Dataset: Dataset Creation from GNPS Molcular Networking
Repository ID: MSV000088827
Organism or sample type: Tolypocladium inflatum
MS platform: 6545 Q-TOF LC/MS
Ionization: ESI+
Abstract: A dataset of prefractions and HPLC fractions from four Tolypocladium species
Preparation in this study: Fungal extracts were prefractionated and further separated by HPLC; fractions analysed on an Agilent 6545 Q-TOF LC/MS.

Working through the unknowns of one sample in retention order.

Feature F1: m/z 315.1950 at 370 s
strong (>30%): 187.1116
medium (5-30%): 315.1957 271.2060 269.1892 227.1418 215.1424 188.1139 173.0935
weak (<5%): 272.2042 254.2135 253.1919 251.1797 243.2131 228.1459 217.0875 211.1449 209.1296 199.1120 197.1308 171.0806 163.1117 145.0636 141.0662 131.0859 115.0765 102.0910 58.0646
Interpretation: [M+H]+ of C20H26O3; a weak lead is CC(C)c1ccc2c(c1)C(=O)CC1C(C)(C(=O)O)CCCC21C or something close to it.
Possible structures for C20H26O3 [M+H]+ (probability): 20% CC(C)c1ccc2c(c1)C(=O)CC1C(C)(C(=O)O)CCCC21C; 80% something else
Peaks: 315.1957: precursor; 271.2060: C19H27O+; 269.1892: C19H25O+; 251.1797: C19H23+; 227.1418: C16H19O+; 215.1424: C15H19O+; 187.1116: C13H15O+

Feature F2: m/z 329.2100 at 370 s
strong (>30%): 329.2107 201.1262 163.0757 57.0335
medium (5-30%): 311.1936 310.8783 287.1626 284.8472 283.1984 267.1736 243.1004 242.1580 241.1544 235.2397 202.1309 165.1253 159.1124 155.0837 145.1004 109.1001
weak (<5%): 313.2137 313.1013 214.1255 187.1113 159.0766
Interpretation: C21H29O3+; most likely C21H28O3 as [M+H]+. No structure assigned. Class: Prenol lipids.
Possible structures for C21H28O3 [M+H]+ (probability): 20% Cc1c(C(C)C)ccc2c1C(=O)CC1C(C)(C(=O)O)CCCC21C; 80% something else
Peaks: 329.2107: precursor; 287.1626: C18H23O3+; 267.1736: C19H23O+; 243.1004: C15H15O3+; 201.1262: C14H17O+; 163.0757: C10H11O2+; 145.1004: C11H13+; 109.1001: C8H13+; 57.0335: C3H5O+

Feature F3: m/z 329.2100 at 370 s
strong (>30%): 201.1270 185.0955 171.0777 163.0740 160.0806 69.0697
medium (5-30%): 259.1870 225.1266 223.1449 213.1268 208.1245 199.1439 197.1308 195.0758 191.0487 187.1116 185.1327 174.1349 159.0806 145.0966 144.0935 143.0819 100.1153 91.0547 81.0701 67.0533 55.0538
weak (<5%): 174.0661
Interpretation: C21H29O3+; most likely C21H28O3 as [M+H]+. No structure assigned.

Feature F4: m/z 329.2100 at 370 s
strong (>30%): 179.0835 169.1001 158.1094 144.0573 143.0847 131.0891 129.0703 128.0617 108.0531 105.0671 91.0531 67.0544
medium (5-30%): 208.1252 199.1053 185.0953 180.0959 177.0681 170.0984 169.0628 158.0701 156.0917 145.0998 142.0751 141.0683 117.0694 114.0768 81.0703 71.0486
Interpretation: Tentative composition C21H29O3+.
Peaks: 208.1252: C16H16+•; 185.0953: C13H13O+; 169.1001: C13H13+; 158.1094: C12H14+•; 144.0573: C10H8O+•; 143.0847: C11H11+; 129.0703: C10H9+; 128.0617: C10H8+•; 117.0694: C9H9+; 91.0531: C7H7+; 81.0703: C6H9+; 71.0486: C4H7O+; 67.0544: C5H7+

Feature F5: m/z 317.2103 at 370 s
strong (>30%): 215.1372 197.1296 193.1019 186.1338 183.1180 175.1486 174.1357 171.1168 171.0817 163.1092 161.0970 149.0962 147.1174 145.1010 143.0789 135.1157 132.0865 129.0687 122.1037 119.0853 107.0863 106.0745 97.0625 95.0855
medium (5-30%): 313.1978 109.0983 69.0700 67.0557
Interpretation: C20H29O3+; most likely C20H28O3 as [M+H]+. No structure assigned.

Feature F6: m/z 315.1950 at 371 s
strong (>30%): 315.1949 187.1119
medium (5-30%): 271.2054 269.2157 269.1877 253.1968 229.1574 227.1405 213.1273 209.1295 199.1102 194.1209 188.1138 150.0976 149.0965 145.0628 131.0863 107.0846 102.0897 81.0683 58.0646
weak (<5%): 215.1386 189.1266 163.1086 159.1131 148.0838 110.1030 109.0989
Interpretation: Likely CC(C)c1ccc2c(c1)C(=O)CC1C(C)(C(=O)O)CCCC21C or a close isomer (C20H26O3, [M+H]+). Class: Prenol lipids.
Possible structures for C20H26O3 [M+H]+ (probability): 43% CC(C)c1ccc2c(c1)C(=O)CC1C(C)(C(=O)O)CCCC21C; 8% CC(C)c1ccc2c(c1)C(=O)CC1C(C)(OC=O)CCCC21C; 49% something else
Peaks: 315.1949: precursor; 271.2054: C19H27O+; 229.1574: C16H21O+; 213.1273: C15H17O+; 199.1102: C14H15O+; 187.1119: C13H15O+; 149.0965: C10H13O+; 131.0863: C10H11+; 107.0846: C8H11+

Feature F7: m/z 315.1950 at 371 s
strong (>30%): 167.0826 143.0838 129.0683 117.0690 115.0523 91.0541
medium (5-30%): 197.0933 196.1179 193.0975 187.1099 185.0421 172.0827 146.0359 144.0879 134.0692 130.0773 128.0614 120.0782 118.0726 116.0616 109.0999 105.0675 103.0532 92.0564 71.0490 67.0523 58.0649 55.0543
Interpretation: C20H27O3+; most likely C20H26O3 as [M+H]+. No structure assigned. Much of the strong signal is not assigned to this ion.

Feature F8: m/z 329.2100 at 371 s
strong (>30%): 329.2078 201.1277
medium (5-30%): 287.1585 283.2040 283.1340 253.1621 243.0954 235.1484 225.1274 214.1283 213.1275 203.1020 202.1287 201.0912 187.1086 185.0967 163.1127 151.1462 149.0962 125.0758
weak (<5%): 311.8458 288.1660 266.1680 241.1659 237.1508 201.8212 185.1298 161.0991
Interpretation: Precursor loses CH2O2 to 283.2040. By mass alone: 149.0962 C10H13O+. No formula scored well. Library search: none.

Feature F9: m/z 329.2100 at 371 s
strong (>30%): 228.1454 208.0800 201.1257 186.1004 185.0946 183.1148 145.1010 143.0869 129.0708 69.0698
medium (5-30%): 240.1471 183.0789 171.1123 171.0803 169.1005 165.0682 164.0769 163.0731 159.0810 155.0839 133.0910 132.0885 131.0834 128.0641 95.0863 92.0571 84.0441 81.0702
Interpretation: Tentative composition C21H29O3+. Much of the strong signal is not assigned to this ion.

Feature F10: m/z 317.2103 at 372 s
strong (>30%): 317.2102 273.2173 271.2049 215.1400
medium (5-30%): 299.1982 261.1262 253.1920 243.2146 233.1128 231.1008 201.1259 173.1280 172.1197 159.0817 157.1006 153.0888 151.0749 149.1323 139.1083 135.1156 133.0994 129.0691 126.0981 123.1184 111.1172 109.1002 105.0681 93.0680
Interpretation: C20H29O3+; most likely C20H28O3 as [M+H]+. No structure assigned.

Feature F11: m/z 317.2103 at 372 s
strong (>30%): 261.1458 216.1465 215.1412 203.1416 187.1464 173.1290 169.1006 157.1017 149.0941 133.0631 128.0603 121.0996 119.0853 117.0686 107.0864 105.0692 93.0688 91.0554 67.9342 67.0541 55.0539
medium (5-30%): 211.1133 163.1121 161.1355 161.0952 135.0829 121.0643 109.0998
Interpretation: Ion formula C20H29O3+; adduct and structure open.

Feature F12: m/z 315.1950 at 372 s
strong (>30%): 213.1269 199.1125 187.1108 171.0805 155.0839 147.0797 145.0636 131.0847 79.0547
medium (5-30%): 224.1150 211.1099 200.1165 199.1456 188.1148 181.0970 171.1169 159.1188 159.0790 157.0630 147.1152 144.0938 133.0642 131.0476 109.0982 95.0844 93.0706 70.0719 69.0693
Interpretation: [M+H]+ of C20H26O3; a weak lead is CC(C)c1ccc2c(c1)C(=O)CC1C(C)(C(=O)O)CCCC21C or something close to it.
Possible structures for C20H26O3 [M+H]+ (probability): 21% CC(C)c1ccc2c(c1)C(=O)CC1C(C)(C(=O)O)CCCC21C; 79% something else
Peaks: 213.1269: C15H17O+; 199.1125: C14H15O+; 187.1108: C13H15O+; 171.1169: C13H15+; 171.0805: C12H11O+; 147.0797: C10H11O+; 144.0938: C11H12+•; 133.0642: C9H9O+; 131.0847: C10H11+; 95.0844: C7H11+; 93.0706: C7H9+; 79.0547: C6H7+; 69.0693: C5H9+

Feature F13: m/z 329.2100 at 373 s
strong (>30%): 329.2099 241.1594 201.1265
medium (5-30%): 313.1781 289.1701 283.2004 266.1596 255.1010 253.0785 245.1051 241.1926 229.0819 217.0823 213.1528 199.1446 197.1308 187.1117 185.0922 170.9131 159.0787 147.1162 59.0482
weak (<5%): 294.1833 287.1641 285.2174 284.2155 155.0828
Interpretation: C21H29O3+; most likely C21H28O3 as [M+H]+. No structure assigned. Class: Prenol lipids.
Possible structures for C21H28O3 [M+H]+ (probability): 18% Cc1c(C(C)C)ccc2c1C(=O)CC1C(C)(C(=O)O)CCCC21C; 11% CCC1(C(=O)O)CCCC2(C)c3ccc(C(C)C)cc3C(=O)CC12; 71% something else
Peaks: 329.2099: precursor; 313.1781: C20H25O3+; 241.1594: C17H21O+; 201.1265: C14H17O+; 187.1117: C13H15O+; 147.1162: C11H15+; 59.0482: C3H7O+

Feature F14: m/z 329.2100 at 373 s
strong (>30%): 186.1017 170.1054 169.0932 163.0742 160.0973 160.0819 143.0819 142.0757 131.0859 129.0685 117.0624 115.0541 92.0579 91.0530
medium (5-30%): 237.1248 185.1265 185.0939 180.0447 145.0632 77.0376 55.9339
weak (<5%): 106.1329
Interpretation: Tentative composition C21H29O3+. Much of the strong signal is not assigned to this ion.

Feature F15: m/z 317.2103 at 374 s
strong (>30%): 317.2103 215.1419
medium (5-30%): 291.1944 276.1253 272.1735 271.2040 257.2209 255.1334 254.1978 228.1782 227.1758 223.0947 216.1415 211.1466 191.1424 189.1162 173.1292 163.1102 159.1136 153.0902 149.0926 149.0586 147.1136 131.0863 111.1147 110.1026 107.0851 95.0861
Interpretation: C20H29O3+; most likely C20H28O3 as [M+H]+. No structure assigned.
Peaks: 317.2103: precursor; 291.1944: C18H27O3+; 271.2040: C19H27O+; 215.1419: C15H19O+; 211.1466: C16H19+; 191.1424: C13H19O+; 153.0902: C9H13O2+; 149.0586: C9H9O2+; 131.0863: C10H11+; 107.0851: C8H11+; 95.0861: C7H11+

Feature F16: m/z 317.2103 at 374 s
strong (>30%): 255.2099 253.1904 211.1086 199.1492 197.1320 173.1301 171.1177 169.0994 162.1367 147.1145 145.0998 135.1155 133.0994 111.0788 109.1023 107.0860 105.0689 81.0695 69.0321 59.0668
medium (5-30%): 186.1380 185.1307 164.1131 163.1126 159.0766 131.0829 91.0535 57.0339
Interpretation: Ion formula C20H29O3+; adduct and structure open.

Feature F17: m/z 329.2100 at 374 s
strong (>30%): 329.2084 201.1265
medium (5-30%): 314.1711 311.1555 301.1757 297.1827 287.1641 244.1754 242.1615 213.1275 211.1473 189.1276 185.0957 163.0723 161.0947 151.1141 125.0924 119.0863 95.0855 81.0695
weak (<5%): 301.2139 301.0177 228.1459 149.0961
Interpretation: Tentative composition C21H29O3+.
Possible structures for C21H28O3 [M+H]+ (probability): 14% Cc1c(C(C)C)ccc2c1C(=O)CC1C(C)(C(=O)O)CCCC21C; 6% COC(=O)C1=CCC(C(C)=CCC=C(C)C)C1C1C(=O)C=CC1C; 3% CC(C)=CCCC12CCC3C(C)(C)C4CC(=O)C=C(O1)C34C(=O)C2; 77% something else
Peaks: 329.2084: precursor; 301.2139: C20H29O2+; 297.1827: C20H25O2+; 287.1641: C18H23O3+; 213.1275: C15H17O+; 211.1473: C16H19+; 201.1265: C14H17O+; 189.1276: C13H17O+; 185.0957: C13H13O+; 119.0863: C9H11+; 95.0855: C7H11+; 81.0695: C6H9+

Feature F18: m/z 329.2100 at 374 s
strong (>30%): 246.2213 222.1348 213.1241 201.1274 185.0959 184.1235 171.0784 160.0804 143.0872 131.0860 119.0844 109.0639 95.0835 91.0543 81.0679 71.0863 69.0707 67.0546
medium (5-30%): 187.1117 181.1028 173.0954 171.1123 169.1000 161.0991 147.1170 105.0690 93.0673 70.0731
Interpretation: Tentative composition C21H29O3+.
Peaks: 201.1274: C14H17O+; 187.1117: C13H15O+; 185.0959: C13H13O+; 184.1235: C14H16+•; 173.0954: C12H13O+; 169.1000: C13H13+; 147.1170: C11H15+; 131.0860: C10H11+; 119.0844: C9H11+; 109.0639: C7H9O+; 105.0690: C8H9+; 91.0543: C7H7+; 71.0863: C5H11+; 69.0707: C5H9+; 67.0546: C5H7+

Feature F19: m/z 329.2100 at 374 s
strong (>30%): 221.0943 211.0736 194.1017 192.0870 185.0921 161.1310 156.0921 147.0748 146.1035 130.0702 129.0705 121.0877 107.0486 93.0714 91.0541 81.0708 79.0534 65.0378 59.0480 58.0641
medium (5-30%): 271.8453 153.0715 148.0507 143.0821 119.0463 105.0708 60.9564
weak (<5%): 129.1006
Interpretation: Tentative composition C21H29O3+. Much of the strong signal is not assigned to this ion.
